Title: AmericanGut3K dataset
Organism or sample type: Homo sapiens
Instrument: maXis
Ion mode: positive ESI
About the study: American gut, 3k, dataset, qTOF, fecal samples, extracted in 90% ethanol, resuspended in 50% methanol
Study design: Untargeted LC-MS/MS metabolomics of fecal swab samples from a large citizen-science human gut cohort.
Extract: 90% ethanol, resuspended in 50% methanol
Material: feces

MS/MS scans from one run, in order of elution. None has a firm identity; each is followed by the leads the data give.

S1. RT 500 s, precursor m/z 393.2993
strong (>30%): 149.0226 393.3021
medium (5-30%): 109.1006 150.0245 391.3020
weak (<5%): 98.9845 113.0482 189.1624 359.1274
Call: Best ion formula, uncertain: C24H41O4+. A better scan would help confirm this. (p = 0.72).
Chance of each structure for C24H40O4 [M+H]+: 0.09 12,12-diethoxydodec-1-enoxymethoxymethylbenzene, CCOC(CCCCCCCCCC=COCOCc1ccccc1)OCC; 0.05 CC1CCC(C(C)C)C(OC(=O)C=CC(=O)OC2CC(C)CCC2C(C)C)C1; 0.86 not listed
Peaks: m/z 109.1006 C8H13+; m/z 149.0226 C8H5O3+; m/z 189.1624 C14H21+

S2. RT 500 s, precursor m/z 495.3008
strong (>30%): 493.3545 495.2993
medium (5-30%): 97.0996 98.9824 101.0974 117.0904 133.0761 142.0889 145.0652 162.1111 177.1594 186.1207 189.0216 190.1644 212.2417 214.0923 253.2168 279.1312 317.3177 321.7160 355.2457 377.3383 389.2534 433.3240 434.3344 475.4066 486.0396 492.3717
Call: Low-mass fragments fit 162.1111 C7H16NO3+, 117.0904 C6H13O2+.

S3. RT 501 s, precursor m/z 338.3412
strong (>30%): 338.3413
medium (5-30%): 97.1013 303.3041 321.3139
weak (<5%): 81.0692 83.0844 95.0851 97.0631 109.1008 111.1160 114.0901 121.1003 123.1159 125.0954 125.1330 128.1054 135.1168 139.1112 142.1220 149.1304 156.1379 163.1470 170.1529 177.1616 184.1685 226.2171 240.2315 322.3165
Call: Low-mass fragments fit 170.1529 C10H20NO+, 142.1220 C8H16NO+, 139.1112 C9H15O+, 125.0954 C8H13O+, 123.1159 C9H15+, 121.1003 C9H13+, 111.1160 C8H15+, 109.1008 C8H13+, 95.0851 C7H11+, 83.0844 C6H11+, 81.0692 C6H9+.

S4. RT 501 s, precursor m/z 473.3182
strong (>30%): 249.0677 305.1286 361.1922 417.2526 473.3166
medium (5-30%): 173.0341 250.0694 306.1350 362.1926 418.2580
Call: Ion C29H46O3P+, likely [M+H]+ of C29H45O3P; structure open.

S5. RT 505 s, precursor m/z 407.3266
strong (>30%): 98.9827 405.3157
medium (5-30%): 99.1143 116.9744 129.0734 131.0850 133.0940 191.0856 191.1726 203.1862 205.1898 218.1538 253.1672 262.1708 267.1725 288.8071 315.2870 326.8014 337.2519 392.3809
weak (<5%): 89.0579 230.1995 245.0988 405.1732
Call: Best ion formula, uncertain: C22H48O4P+. A better scan would help confirm this. (p = 0.80).
Peaks: m/z 98.9827 H4O4P+; m/z 131.0850 C10H11+

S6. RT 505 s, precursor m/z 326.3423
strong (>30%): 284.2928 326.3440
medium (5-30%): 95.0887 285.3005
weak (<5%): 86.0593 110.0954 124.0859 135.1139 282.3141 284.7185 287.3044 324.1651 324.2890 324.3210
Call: Losses from the precursor: C3H6 to 284.2928. Low-mass fragments fit 124.0859 C6H10N3+, 110.0954 C7H12N+, 86.0593 C4H8NO+. Ranked ion formulas (unconfirmed): C21H44NO+ (49% of fragment height).

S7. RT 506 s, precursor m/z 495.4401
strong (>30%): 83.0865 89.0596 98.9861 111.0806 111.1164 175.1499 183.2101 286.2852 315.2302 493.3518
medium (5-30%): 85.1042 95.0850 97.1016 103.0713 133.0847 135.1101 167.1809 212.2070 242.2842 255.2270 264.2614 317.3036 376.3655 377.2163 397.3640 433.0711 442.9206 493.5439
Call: Best ion formula, uncertain: C31H59O4+.

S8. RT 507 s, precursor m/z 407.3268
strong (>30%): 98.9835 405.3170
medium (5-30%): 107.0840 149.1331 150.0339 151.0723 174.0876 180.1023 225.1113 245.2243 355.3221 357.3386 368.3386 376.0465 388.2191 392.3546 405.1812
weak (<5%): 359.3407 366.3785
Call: Best ion formula, uncertain: C22H48O4P+. A better scan would help confirm this. (p = 0.81).
Peaks: m/z 98.9835 H4O4P+; m/z 107.0840 C8H11+

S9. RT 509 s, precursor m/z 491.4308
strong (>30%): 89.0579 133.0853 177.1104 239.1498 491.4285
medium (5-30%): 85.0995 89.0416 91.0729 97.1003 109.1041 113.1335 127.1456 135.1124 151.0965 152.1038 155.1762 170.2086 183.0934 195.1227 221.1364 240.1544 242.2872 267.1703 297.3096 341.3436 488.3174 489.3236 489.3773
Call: Ion C28H59O6+, likely [M+H]+ of C28H58O6; structure open.

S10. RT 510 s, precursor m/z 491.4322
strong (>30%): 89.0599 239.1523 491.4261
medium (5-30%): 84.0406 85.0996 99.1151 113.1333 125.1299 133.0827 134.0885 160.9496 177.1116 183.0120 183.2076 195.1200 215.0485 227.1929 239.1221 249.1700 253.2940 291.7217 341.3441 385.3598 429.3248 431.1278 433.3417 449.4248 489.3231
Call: Best ion formula, uncertain: C28H59O6+. A better scan would help confirm this. Some main peaks are unassigned, so the spectrum may be mixed.

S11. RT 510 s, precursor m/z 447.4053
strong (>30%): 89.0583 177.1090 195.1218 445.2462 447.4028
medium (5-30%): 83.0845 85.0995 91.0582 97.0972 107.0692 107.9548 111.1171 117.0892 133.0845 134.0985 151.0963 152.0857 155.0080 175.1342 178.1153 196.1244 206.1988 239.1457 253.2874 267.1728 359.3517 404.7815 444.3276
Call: Tentatively 2-[2-[2-(2-octadecoxyethoxy)ethoxy]ethoxy]ethanol, CCCCCCCCCCCCCCCCCCOCCOCCOCCOCCO or a related isomer (C26H54O5, [M+H]+). A better scan would help confirm this. (p = 0.62).
Chance of each structure for C26H54O5 [M+H]+: 0.62 2-[2-[2-(2-octadecoxyethoxy)ethoxy]ethoxy]ethanol, CCCCCCCCCCCCCCCCCCOCCOCCOCCOCCO; 0.38 not listed
Peaks: m/z 83.0845 C6H11+; m/z 85.0995 C6H13+; m/z 107.0692 C4H11O3+; m/z 117.0892 C6H13O2+; m/z 195.1218 C8H19O5+; m/z 253.2874 C18H37+; m/z 447.4028 C26H55O5+ (precursor)

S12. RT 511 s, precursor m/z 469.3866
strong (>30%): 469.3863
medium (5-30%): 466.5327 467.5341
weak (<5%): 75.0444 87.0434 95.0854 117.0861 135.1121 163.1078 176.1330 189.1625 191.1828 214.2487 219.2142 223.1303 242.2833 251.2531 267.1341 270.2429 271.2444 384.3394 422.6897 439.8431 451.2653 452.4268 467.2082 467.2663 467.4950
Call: Low-mass fragments fit 135.1121 C5H15N2O2+, 95.0854 C7H11+, 87.0434 C4H7O2+.

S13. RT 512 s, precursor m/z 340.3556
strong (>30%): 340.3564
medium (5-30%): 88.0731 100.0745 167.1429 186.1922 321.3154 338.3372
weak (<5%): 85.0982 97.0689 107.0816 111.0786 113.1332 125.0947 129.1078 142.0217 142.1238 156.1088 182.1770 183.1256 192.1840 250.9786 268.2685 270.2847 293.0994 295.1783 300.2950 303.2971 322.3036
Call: Ion formula C22H46NO+; adduct and structure open. A better scan would help confirm this.

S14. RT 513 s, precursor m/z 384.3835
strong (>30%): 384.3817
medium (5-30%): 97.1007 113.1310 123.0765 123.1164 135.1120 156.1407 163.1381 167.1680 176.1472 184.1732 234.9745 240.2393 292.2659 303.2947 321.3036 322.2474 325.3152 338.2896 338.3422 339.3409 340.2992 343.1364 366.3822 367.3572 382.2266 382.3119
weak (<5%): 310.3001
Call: Best ion formula, uncertain: C24H50NO2+.

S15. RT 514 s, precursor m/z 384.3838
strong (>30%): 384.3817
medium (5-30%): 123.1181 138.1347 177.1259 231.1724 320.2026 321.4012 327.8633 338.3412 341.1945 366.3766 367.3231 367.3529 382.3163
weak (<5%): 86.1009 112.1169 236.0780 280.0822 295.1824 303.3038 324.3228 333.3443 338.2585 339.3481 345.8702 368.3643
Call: Best ion formula, uncertain: C24H50NO2+.

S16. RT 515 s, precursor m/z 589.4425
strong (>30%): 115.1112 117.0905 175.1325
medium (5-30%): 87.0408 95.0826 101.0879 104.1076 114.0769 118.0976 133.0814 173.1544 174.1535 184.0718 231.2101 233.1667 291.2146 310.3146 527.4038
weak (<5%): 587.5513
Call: Best ion formula, uncertain: C36H61O6+. A better scan would help confirm this. (p = 0.59).
Peaks: m/z 115.1112 C7H15O+; m/z 117.0905 C6H13O2+; m/z 291.2146 C15H31O5+; m/z 527.4038 C34H55O4+ (C2H6O2 lost)

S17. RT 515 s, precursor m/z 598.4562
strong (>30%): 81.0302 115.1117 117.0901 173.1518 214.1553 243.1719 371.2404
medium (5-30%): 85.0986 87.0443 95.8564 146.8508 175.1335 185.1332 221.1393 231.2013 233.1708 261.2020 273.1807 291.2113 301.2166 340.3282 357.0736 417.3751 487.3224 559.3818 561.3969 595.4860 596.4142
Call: Low-mass fragments fit 117.0901 C6H13O2+.

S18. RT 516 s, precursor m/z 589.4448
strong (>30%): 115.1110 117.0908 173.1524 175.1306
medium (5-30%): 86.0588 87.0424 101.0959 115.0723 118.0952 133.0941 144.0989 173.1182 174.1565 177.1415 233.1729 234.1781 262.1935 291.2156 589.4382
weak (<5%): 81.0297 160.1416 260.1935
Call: Best ion formula, uncertain: C36H61O6+. A better scan would help confirm this. (p = 0.78).
Peaks: m/z 87.0424 C4H7O2+; m/z 101.0959 C6H13O+; m/z 115.1110 C7H15O+; m/z 117.0908 C6H13O2+; m/z 173.1524 C10H21O2+; m/z 175.1306 C9H19O3+; m/z 233.1729 C12H25O4+; m/z 589.4382 C36H61O6+ (precursor)

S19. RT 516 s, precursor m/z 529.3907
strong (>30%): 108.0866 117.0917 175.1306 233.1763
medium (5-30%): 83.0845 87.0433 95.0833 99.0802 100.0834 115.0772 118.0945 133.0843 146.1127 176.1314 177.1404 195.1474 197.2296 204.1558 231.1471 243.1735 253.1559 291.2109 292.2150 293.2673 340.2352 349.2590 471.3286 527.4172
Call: Best ion formula, uncertain: C33H53O5+. A better scan would help confirm this.
